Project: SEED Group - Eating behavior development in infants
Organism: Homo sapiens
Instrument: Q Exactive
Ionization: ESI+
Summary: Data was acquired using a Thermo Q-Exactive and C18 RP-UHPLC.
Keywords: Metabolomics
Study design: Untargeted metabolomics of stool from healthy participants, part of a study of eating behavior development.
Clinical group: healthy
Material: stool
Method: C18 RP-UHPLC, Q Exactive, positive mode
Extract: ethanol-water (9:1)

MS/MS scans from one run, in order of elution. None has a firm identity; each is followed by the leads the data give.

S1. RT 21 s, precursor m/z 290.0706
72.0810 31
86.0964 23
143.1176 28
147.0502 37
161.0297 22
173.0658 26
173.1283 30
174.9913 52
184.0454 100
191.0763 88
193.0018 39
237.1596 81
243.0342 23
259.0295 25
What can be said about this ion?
Losses from the precursor: CH5N to 259.0295. Low-mass fragments fit 86.0964 C5H12N+, 72.0810 C4H10N+.

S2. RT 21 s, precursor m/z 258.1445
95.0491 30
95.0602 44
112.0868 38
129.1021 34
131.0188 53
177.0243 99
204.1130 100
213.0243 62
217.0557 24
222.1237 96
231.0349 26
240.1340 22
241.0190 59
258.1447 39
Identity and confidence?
Losses from the precursor: 2 H2O to 222.1237, 3 H2O to 204.1130, C5H7NO3 to 129.1021, C6H10O4 to 112.0868. Tentative composition C11H20N3O4+.
Possible structures for C11H19N3O4 [M+H]+ (probability): PyroGlu-Lys, NCCCCC(NC(=O)C1CCC(=O)N1)C(=O)O: 0.15; none of these: 0.85

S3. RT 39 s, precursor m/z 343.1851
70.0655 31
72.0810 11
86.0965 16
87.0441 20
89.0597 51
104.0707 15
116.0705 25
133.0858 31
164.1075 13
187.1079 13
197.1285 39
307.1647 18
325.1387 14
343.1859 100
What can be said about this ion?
Losses from the precursor: 2 H2O to 307.1647, C6H10O4 to 197.1285. Tentative composition C16H27N2O6+. A better scan would help confirm this.

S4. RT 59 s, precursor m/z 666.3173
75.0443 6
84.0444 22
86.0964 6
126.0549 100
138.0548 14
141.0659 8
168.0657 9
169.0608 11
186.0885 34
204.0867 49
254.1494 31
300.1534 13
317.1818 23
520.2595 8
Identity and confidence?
Low-mass fragments fit 169.0608 C7H9N2O3+, 168.0657 C8H10NO3+, 141.0659 C6H9N2O2+, 138.0548 C7H8NO2+, 126.0549 C6H8NO2+, 86.0964 C5H12N+, 84.0444 C4H6NO+, 75.0443 C3H7O2+.

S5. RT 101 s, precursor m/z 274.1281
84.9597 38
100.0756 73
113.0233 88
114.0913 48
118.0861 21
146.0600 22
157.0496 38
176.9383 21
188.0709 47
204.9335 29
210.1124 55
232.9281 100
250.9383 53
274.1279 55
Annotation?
Losses from the precursor: CH2O2 + H2O to 210.1124. Tentative composition C12H20NO6+.
Possible structures for C12H20NO6 [M]+ (probability): COC(=O)C=CC(=O)OCC[N+]1(OC)CCOCC1: 0.10; none of these: 0.90

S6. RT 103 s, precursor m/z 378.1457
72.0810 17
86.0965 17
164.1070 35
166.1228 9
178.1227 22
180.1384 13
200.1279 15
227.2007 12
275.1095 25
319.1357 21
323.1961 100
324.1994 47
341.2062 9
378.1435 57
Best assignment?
Low-mass fragments fit 166.1228 C10H16NO+, 164.1070 C10H14NO+, 86.0965 C5H12N+, 72.0810 C4H10N+.

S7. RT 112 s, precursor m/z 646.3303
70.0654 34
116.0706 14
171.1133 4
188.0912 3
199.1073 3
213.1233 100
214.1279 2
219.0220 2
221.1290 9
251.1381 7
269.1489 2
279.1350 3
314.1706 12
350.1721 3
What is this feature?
Low-mass fragments fit 116.0706 C5H10NO2+, 70.0654 C4H8N+.

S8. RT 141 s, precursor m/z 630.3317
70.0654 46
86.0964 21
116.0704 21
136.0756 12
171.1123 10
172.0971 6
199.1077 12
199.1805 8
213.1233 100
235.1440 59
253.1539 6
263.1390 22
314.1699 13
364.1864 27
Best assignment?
Low-mass fragments fit 172.0971 C8H14NO3+, 171.1123 C8H15N2O2+, 136.0756 C8H10NO+, 116.0704 C5H10NO2+, 86.0964 C5H12N+, 70.0654 C4H8N+. Ranked ion formulas (unconfirmed): C32H48N5O6S+, score 0.15.

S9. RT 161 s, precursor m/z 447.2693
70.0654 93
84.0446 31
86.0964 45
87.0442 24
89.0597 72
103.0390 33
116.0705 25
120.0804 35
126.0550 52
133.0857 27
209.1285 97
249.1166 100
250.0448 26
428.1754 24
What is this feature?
Low-mass fragments fit 126.0550 C6H8NO2+, 120.0804 C8H10N+, 116.0705 C5H10NO2+, 103.0390 C4H7O3+, 89.0597 C4H9O2+, 86.0964 C5H12N+, 84.0446 C4H6NO+, 70.0654 C4H8N+.

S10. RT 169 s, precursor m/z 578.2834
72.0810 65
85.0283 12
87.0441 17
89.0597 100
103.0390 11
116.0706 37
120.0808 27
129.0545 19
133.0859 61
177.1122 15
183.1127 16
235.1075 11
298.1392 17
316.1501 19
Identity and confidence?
Low-mass fragments fit 129.0545 C6H9O3+, 120.0808 C8H10N+, 116.0706 C5H10NO2+, 103.0390 C4H7O3+, 89.0597 C4H9O2+, 87.0441 C4H7O2+, 85.0283 C4H5O2+, 72.0810 C4H10N+.

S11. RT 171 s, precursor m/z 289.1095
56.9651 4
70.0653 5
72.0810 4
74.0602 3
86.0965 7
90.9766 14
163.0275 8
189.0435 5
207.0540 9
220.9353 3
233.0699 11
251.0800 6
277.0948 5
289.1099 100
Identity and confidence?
Low-mass fragments fit 86.0965 C5H12N+, 74.0602 C3H8NO+, 72.0810 C4H10N+, 70.0653 C4H8N+.

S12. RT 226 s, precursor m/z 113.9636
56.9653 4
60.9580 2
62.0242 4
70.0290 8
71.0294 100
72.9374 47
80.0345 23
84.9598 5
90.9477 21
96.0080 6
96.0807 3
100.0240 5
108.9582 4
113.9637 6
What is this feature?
No confident match or formula.

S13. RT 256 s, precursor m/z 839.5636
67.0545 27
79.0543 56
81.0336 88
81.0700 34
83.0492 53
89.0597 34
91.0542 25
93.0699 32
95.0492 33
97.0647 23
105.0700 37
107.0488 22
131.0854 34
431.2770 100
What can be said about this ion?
The ion is C48H80NaO10+. A better scan would help confirm this.

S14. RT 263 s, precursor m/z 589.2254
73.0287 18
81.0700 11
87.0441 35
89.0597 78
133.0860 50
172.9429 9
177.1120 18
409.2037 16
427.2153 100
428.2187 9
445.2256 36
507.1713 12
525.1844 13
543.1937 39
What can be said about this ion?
Low-mass fragments fit 89.0597 C4H9O2+, 87.0441 C4H7O2+, 81.0700 C6H9+, 73.0287 C3H5O2+.

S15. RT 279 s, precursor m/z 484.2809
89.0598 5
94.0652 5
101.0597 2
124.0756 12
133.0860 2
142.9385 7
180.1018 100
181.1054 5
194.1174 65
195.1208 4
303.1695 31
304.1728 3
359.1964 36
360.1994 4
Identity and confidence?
Low-mass fragments fit 124.0756 C7H10NO+. Ranked ion formulas (unconfirmed): C27H38N3O5+, score 0.13.

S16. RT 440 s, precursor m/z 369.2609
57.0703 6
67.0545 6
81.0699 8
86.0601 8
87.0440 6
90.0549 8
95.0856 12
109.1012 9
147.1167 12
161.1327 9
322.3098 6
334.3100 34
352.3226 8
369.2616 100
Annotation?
Low-mass fragments fit 161.1327 C12H17+, 147.1167 C11H15+, 109.1012 C8H13+, 95.0856 C7H11+, 90.0549 C3H8NO2+, 86.0601 C4H8NO+, 81.0699 C6H9+, 57.0703 C4H9+.
